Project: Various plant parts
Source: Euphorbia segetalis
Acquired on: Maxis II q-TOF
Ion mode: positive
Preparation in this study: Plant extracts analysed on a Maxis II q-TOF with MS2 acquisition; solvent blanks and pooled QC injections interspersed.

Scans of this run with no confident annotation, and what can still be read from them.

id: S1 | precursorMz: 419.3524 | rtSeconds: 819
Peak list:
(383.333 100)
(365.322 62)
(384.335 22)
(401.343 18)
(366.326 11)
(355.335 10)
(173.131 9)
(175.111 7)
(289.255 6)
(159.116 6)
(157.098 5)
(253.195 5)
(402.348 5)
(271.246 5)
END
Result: Ion formula C27H47O3+; adduct and structure open. Another ion of the same compound would help confirm this.

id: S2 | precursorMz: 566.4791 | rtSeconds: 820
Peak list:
(138.090 100) = C8H12NO+
(548.468 78) = C34H62NO4+
(392.318 43)
(410.326 41) = C24H44NO4+
(272.259 37) = C16H34NO2+
(126.090 35) = C7H12NO+
(566.476 34) = C34H64NO5+ (precursor)
(276.234 33)
(532.478 33)
(277.218 30)
(294.244 24)
(259.208 22)
(156.102 21) = C8H14NO2+
(120.081 19) = C8H10N+
END
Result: Tentative composition C34H64NO5+. Another ion of the same compound would help confirm this. Estimated probability 0.79.

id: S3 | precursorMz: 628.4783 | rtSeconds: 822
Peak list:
(291.233 100)
(121.101 86)
(167.106 83) = C10H15O2+
(147.116 68) = C11H15+
(183.138 53) = C11H19O2+
(133.101 46)
(175.112 46) = C12H15O+
(135.115 44)
(139.112 42) = C9H15O+
(181.122 35) = C11H17O2+
(149.095 34) = C10H13O+
(95.085 32) = C7H11+
(235.207 32)
(91.054 32) = C7H7+
END
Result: Tentative composition C35H66NO8+. This scan alone may not settle the call. Estimated probability 0.72.
